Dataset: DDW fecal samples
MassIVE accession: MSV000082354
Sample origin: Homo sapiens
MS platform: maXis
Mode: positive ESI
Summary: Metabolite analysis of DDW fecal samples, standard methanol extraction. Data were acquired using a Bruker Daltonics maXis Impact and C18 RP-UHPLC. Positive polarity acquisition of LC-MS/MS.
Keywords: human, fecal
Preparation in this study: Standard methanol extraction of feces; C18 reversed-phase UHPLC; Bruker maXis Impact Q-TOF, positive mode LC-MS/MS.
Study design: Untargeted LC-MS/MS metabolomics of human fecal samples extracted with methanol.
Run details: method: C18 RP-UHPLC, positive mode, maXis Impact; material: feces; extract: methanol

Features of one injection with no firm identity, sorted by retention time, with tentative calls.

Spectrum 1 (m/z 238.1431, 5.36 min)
(91.054, 4)
(94.065, 3)
(108.080, 5) C7H10N+
(109.066, 8) C7H9O+
(119.084, 6)
(121.088, 3)
(136.112, 26) C9H14N+
(137.096, 6) C9H13O+
(148.076, 21) C9H10NO+
(149.079, 5)
(150.126, 6)
(178.122, 100) C11H16NO+
(179.126, 8)
(238.143, 9) C13H20NO3+ (precursor)
Likely formula C13H19NO3 ([M+H]+, ion C13H20NO3+). Estimated probability 0.86.

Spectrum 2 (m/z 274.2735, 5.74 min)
(106.085, 11) C4H12NO2+
(230.242, 5)
(256.263, 17) C16H34NO+
(257.267, 6)
(274.274, 100) C16H36NO2+ (precursor)
Ion formula C16H36NO2+; adduct and structure open. Estimated probability 0.92.
Candidates, with the chance of each: Palmitic acid, CCCCCCCCCCCCCCCC(=O)O as [M+NH4]+ 0.27; Lauryldiethanolamine, CCCCCCCCCCCCN(CCO)CCO as [M+H]+ 0.05; other 0.68

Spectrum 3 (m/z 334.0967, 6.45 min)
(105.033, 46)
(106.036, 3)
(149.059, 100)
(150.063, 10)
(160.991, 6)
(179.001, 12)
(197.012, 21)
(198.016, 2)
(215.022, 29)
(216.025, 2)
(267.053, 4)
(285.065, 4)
Tentative formulas, best first: C13H20NO7S+ (87% of fragment height). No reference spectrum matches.

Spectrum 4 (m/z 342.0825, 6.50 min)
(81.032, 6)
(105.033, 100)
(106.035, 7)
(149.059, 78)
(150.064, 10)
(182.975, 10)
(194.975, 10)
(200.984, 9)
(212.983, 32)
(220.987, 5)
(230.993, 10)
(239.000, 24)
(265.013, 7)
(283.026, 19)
Probably not a sample metabolite as such: calcium adduct ion, CaC17H19N2OCl+. Estimated probability 0.55.

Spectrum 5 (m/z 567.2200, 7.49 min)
(347.110, 14) C16H20NaO7+
(348.117, 2) C16H21NaO7+•
(445.181, 18) C22H30NaO8+
(446.187, 4)
(567.219, 100) C29H36NaO10+ (precursor)
Tentative composition C29H36NaO10+. Estimated probability 0.90.
Candidates for C29H36O10 [M+Na]+, with the chance of each: Tasumatrol I(rel), CC(=O)OCC1(O)C(O)CC(O)C2(C)C1C(OC(=O)c1ccccc1)C13CCC(C)=C1C2(O)C(=O)OC3(C)C 0.06; C=CC1(C)CC(OC(=O)c2ccccc2)C2C(C)(CC(=O)O)C(C(C)(C)C(=O)O)CC(OC(C)=O)C2(O)C1=O 0.04; CC(=O)OCC1(O)C(O)CC(O)C2(C)C(=O)C(=O)C3=C(C)CCC3(C(C)(C)OC(=O)c3ccccc3)C(O)C12 0.03; other 0.87

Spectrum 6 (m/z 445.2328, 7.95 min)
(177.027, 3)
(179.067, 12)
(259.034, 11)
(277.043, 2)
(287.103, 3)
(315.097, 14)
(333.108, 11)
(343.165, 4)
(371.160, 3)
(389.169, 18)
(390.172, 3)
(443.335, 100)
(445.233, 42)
Tentative composition C20H39NaO7P+.

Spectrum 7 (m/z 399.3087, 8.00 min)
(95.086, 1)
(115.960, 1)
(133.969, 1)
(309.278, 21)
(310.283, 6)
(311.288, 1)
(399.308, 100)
Tentative formulas, best first: C23H43O5+ (51% of fragment height). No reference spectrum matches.

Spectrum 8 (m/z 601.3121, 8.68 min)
(177.029, 4) C4H11NaO4P+
(179.068, 17) C8H12NaO3+
(259.035, 15) C8H13NaO6P+
(315.097, 45)
(316.101, 5)
(443.182, 5) C19H33NaO8P+
(471.176, 11) C20H33NaO9P+
(499.244, 14)
(501.256, 5) C23H43NaO8P+
(527.239, 21) C24H41NaO9P+
(528.243, 5)
(545.250, 19) C24H43NaO10P+
(546.252, 6)
(601.312, 100) C28H51NaO10P+ (precursor)
Likely formula C28H51O10P ([M+Na]+, ion C28H51NaO10P+). Estimated probability 0.85.

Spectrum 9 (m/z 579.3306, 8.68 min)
(152.994, 15) C3H6O5P+
(180.989, 53) C4H6O6P+
(191.012, 6)
(199.001, 13)
(216.988, 9)
(219.005, 11) C7H8O6P+
(235.000, 50) C7H8O7P+
(237.050, 10)
(244.984, 19) C8H6O7P+
(262.994, 100) C8H8O8P+
(263.998, 10)
(319.059, 11)
(393.132, 6) C16H26O9P+
(449.196, 8) C20H34O9P+
Tentative composition C28H52O10P+. Estimated probability 0.67.

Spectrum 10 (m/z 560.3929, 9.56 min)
(181.123, 5) C11H17O2+
(236.129, 8) C13H18NO3+
(446.251, 12) C23H37NNaO6+
(448.269, 26) C23H39NNaO6+
(449.274, 7)
(558.375, 13)
(560.393, 100) C31H55NNaO6+ (precursor)
Likely formula C31H55NO6 ([M+Na]+, ion C31H55NNaO6+). This scan alone may not settle the call. Estimated probability 0.78.

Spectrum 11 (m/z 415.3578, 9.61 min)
(95.087, 7)
(109.102, 5) C8H13+
(123.117, 5) C9H15+
(157.103, 7)
(159.118, 10)
(173.135, 5)
(175.111, 13) C12H15O+
(211.147, 5) C16H19+
(229.162, 6)
(379.334, 8) C28H43+
(380.342, 6) C28H44+•
(397.348, 24) C28H45O+
(398.349, 6)
(415.357, 100) C28H47O2+ (precursor)
Likely formula C28H46O2 ([M+H]+, ion C28H47O2+). Likely class: Steroids and steroid derivatives. Estimated probability 0.80.
Candidates for C28H46O2 [M+H]+, with the chance of each: CC(C)C(C)CCC(C)C1CCC2C3C(C=O)=C4CC(O)CCC4(C)C3CCC12C 0.17; 7-Ketocampesterol, CC(C)C(C)CCC(C)C1CCC2C3C(=O)C=C4CC(O)CCC4(C)C3CCC12C 0.12; CCC(CCCC1CCC2C3C(=O)C=C4CC(O)CCC4(C)C3CCC12C)C(C)C 0.03; other 0.68

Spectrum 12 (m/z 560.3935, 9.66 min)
(190.121, 3) C10H17NNaO+
(208.131, 3) C10H19NNaO2+
(216.103, 3) C13H14NO2+
(236.127, 11)
(254.139, 4) C13H20NO4+
(276.118, 3)
(305.172, 3) C16H26NaO4+
(388.247, 10) C21H35NNaO4+
(413.264, 2) C24H38NaO4+
(448.268, 13) C23H39NNaO6+
(449.281, 4)
(500.370, 11) C29H51NNaO4+
(501.375, 6) C29H52NNaO4+•
(560.393, 100)
Likely formula C31H55NO6 ([M+Na]+, ion C31H55NNaO6+). Estimated probability 0.80.

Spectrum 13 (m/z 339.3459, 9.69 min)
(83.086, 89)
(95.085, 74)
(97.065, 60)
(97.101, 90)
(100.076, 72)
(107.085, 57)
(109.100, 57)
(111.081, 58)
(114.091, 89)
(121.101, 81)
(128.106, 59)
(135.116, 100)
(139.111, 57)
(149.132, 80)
By mass alone: 135.116 C10H15+, 121.101 C9H13+, 107.085 C8H11+, 97.101 C7H13+, 95.085 C7H11+, 83.086 C6H11+. Formula: undetermined. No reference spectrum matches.

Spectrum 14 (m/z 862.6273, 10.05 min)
(252.271, 8)
(264.268, 100) C18H34N+
(265.273, 21)
(282.282, 16)
(283.282, 4)
(441.298, 5) C28H41O4+
(502.497, 12) C34H64NO+
(503.505, 6)
(520.509, 58) C34H66NO2+
(521.512, 25)
(522.519, 4)
(844.619, 13) C46H86NO12+
(845.616, 5)
(860.554, 8)
Probably Hex2Cer 34:1;O2, C46H87NO13, as [M+H]+. This scan alone may not settle the call. Estimated probability 0.86.

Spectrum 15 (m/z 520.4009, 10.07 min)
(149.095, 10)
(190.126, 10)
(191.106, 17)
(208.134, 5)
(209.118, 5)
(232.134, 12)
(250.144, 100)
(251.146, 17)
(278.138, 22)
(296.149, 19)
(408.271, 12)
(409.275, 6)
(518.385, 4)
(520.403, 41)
Tentative formulas, best first: C31H54NO5+ (67% of fragment height). If C31H54NO5+: main product ions: 296.149 C15H22NO5+, 278.138 C15H20NO4+, 250.144 C14H20NO3+, 232.134 C14H18NO2+, 209.118 C12H17O3+, 208.134 C12H18NO2+, 191.106 C12H15O2+. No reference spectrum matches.

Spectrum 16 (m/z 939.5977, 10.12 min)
(472.243, 3)
(528.306, 2)
(620.301, 2) C36H44O9+•
(939.599, 100) C56H84NaO10+ (precursor)
Tentatively CC(C)(C)c1cc(CCC(=O)OCC(CO)(COC(=O)CCc2cc(C(C)(C)C)c(O)c(C(C)(C)C)c2)COC(=O)CCc2cc(C(C)(C)C)c(O)c(C(C)(C)C)c2)cc(C(C)(C)C)c1O (C56H84O10, [M+Na]+). This ion alone may not settle the call. Estimated probability 0.60.

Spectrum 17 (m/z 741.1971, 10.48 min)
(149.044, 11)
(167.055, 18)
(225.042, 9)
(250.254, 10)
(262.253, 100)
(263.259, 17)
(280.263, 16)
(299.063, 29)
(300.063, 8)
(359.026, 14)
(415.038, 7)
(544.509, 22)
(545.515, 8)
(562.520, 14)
Likely siloxane background ion. Estimated probability 0.95.

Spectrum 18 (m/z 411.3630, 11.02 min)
(93.069, 6)
(95.085, 7) C7H11+
(97.065, 6) C6H9O+
(121.101, 10) C9H13+
(145.101, 6) C11H13+
(149.096, 12) C10H13O+
(149.132, 9) C11H17+
(161.096, 19) C11H13O+
(163.112, 11) C11H15O+
(163.148, 8) C12H19+
(175.110, 20)
(177.165, 11) C13H21+
(275.274, 10) C20H35+
(411.363, 100) C29H47O+ (precursor)
Ion formula C29H47O+; adduct and structure open. Likely class: Steroids and steroid derivatives. Estimated probability 1.00.
Candidates for C29H46O [M+H]+, with the chance of each: Stigmasta-4,6-dien-3-one, CCC(CCC(C)C1CCC2C3C=CC4=CC(=O)CCC4(C)C3CCC12C)C(C)C 0.36; Stigmasta-3,5-dien-7-one, CCC(CCC(C)C1CCC2C3C(=O)C=C4C=CCCC4(C)C3CCC12C)C(C)C 0.06; other 0.58

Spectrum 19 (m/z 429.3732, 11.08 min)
(121.065, 4) C8H9O+
(136.086, 5)
(137.097, 5) C9H13O+
(149.095, 13) C10H13O+
(163.110, 9)
(164.084, 15) C10H12O2+•
(165.090, 100) C10H13O2+
(166.094, 11)
(175.110, 6)
(177.090, 12) C11H13O2+
(191.108, 11) C12H15O2+
(205.122, 14) C13H17O2+
(219.137, 7) C14H19O2+
(429.370, 11) C29H49O2+ (precursor)
Likely formula C29H48O2 ([M+H]+, ion C29H49O2+). Likely class: Prenol lipids. Estimated probability 0.74.
Candidates for C29H48O2 [M+H]+, with the chance of each: C=C(C)CCCC(C)CCCC(C)CCCC1(C)CCc2c(C)c(O)c(C)c(C)c2O1 0.30; C=C(C)C(CCC(C)CCCC(C)C)CCC1(C)CCc2c(C)c(O)c(C)c(C)c2O1 0.03; other 0.67

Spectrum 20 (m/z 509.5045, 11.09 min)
(226.218, 31) C14H28NO+
(243.245, 5) C14H31N2O+
(253.266, 20)
(254.248, 76) C16H32NO+
(255.252, 19)
(271.281, 7)
(281.292, 13)
(282.280, 100) C18H36NO+
(283.282, 15)
(299.304, 9) C18H39N2O+
(300.306, 6)
(310.313, 23)
(311.314, 7)
(327.334, 5)
[M+H]+ of C32H64N2O2; a weak lead is N-[2-(tetradecanoylamino)ethyl]hexadecanamide, CCCCCCCCCCCCCCCC(=O)NCCNC(=O)CCCCCCCCCCCCC or something close to it. Likely class: Fatty Acyls. Estimated probability 0.50.
Candidates for C32H64N2O2 [M+H]+, with the chance of each: N-[2-(tetradecanoylamino)ethyl]hexadecanamide, CCCCCCCCCCCCCCCC(=O)NCCNC(=O)CCCCCCCCCCCCC 0.50; other 0.50

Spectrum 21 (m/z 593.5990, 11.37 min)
(309.327, 16) C20H41N2+
(310.311, 100) C20H40NO+
(311.314, 22)
(327.341, 30)
(328.340, 9)
(593.601, 8) C38H77N2O2+ (precursor)
[M+H]+ of C38H76N2O2; probably CCCCCCCCCCCCCCCCCC(=O)NCCNC(=O)CCCCCCCCCCCCCCCCC or a near isomer. Likely class: Fatty Acyls. Estimated probability 0.75.
Candidates for C38H76N2O2 [M+H]+, with the chance of each: CCCCCCCCCCCCCCCCCC(=O)NCCNC(=O)CCCCCCCCCCCCCCCCC 0.75; other 0.25

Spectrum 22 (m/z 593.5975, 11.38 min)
(299.064, 2)
(309.326, 21) C20H41N2+
(310.311, 100) C20H40NO+
(311.314, 17)
(327.339, 24) C20H43N2O+
(328.341, 6)
(593.605, 6) C38H77N2O2+ (precursor)
[M+H]+ of C38H76N2O2; probably CCCCCCCCCCCCCCCCCC(=O)NCCNC(=O)CCCCCCCCCCCCCCCCC or a near isomer. Likely class: Fatty Acyls. Estimated probability 0.75.
Candidates for C38H76N2O2 [M+H]+, with the chance of each: CCCCCCCCCCCCCCCCCC(=O)NCCNC(=O)CCCCCCCCCCCCCCCCC 0.75; other 0.25

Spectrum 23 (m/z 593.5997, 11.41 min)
(309.327, 18) C20H41N2+
(310.311, 100) C20H40NO+
(311.314, 29)
(327.337, 24) C20H43N2O+
(328.339, 6)
(593.598, 5) C38H77N2O2+ (precursor)
[M+H]+ of C38H76N2O2; probably CCCCCCCCCCCCCCCCCC(=O)NCCNC(=O)CCCCCCCCCCCCCCCCC or a near isomer. Likely class: Fatty Acyls. Estimated probability 0.75.
Candidates for C38H76N2O2 [M+H]+, with the chance of each: CCCCCCCCCCCCCCCCCC(=O)NCCNC(=O)CCCCCCCCCCCCCCCCC 0.75; other 0.25

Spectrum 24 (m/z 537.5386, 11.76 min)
(281.297, 13)
(282.279, 100) C18H36NO+
(283.283, 20)
(299.305, 21) C18H39N2O+
(300.307, 3)
(537.536, 4) C34H69N2O2+ (precursor)
[M+H]+ of C34H68N2O2; a weak lead is N-[2-(hexadecanoylamino)ethyl]hexadecanamide, CCCCCCCCCCCCCCCC(=O)NCCNC(=O)CCCCCCCCCCCCCCC or something close to it. Likely class: Fatty Acyls. Estimated probability 0.54.
Candidates for C34H68N2O2 [M+H]+, with the chance of each: N-[2-(hexadecanoylamino)ethyl]hexadecanamide, CCCCCCCCCCCCCCCC(=O)NCCNC(=O)CCCCCCCCCCCCCCC 0.54; other 0.46

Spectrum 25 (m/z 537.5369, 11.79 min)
(281.296, 15) C18H37N2+
(282.280, 100) C18H36NO+
(283.282, 21)
(299.306, 23) C18H39N2O+
(300.309, 5)
(537.537, 3) C34H69N2O2+ (precursor)
[M+H]+ of C34H68N2O2; a weak lead is N-[2-(hexadecanoylamino)ethyl]hexadecanamide, CCCCCCCCCCCCCCCC(=O)NCCNC(=O)CCCCCCCCCCCCCCC or something close to it. Likely class: Fatty Acyls. Estimated probability 0.54.
Candidates for C34H68N2O2 [M+H]+, with the chance of each: N-[2-(hexadecanoylamino)ethyl]hexadecanamide, CCCCCCCCCCCCCCCC(=O)NCCNC(=O)CCCCCCCCCCCCCCC 0.54; other 0.46

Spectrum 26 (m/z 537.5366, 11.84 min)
(281.296, 13) C18H37N2+
(282.279, 100) C18H36NO+
(283.283, 20)
(299.306, 17) C18H39N2O+
(300.309, 4)
(537.535, 2) C34H69N2O2+ (precursor)
[M+H]+ of C34H68N2O2; a weak lead is N-[2-(hexadecanoylamino)ethyl]hexadecanamide, CCCCCCCCCCCCCCCC(=O)NCCNC(=O)CCCCCCCCCCCCCCC or something close to it. Likely class: Fatty Acyls. Estimated probability 0.54.
Candidates for C34H68N2O2 [M+H]+, with the chance of each: N-[2-(hexadecanoylamino)ethyl]hexadecanamide, CCCCCCCCCCCCCCCC(=O)NCCNC(=O)CCCCCCCCCCCCCCC 0.54; other 0.46

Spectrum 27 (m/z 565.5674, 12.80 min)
(281.295, 11) C18H37N2+
(282.279, 85) C18H36NO+
(283.283, 19)
(284.286, 4)
(299.305, 25) C18H39N2O+
(300.310, 3)
(309.325, 13) C20H41N2+
(310.310, 100) C20H40NO+
(311.314, 28)
(312.317, 2)
(327.336, 19) C20H43N2O+
(328.341, 6)
(565.566, 9) C36H73N2O2+ (precursor)
[M+H]+ of C36H72N2O2; probably N-[2-(hexadecanoylamino)ethyl]octadecanamide, CCCCCCCCCCCCCCCCCC(=O)NCCNC(=O)CCCCCCCCCCCCCCC or a near isomer. Likely class: Fatty Acyls. Estimated probability 0.73.
Candidates for C36H72N2O2 [M+H]+, with the chance of each: N-[2-(hexadecanoylamino)ethyl]octadecanamide, CCCCCCCCCCCCCCCCCC(=O)NCCNC(=O)CCCCCCCCCCCCCCC 0.73; other 0.27

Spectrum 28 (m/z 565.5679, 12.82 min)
(281.297, 14) C18H37N2+
(282.280, 96) C18H36NO+
(283.282, 18)
(284.284, 3)
(299.305, 24) C18H39N2O+
(300.310, 4)
(309.326, 17) C20H41N2+
(310.311, 100) C20H40NO+
(311.314, 19)
(327.337, 24) C20H43N2O+
(328.340, 6)
(565.572, 8) C36H73N2O2+ (precursor)
[M+H]+ of C36H72N2O2; probably N-[2-(hexadecanoylamino)ethyl]octadecanamide, CCCCCCCCCCCCCCCCCC(=O)NCCNC(=O)CCCCCCCCCCCCCCC or a near isomer. Likely class: Fatty Acyls. Estimated probability 0.73.
Candidates for C36H72N2O2 [M+H]+, with the chance of each: N-[2-(hexadecanoylamino)ethyl]octadecanamide, CCCCCCCCCCCCCCCCCC(=O)NCCNC(=O)CCCCCCCCCCCCCCC 0.73; other 0.27
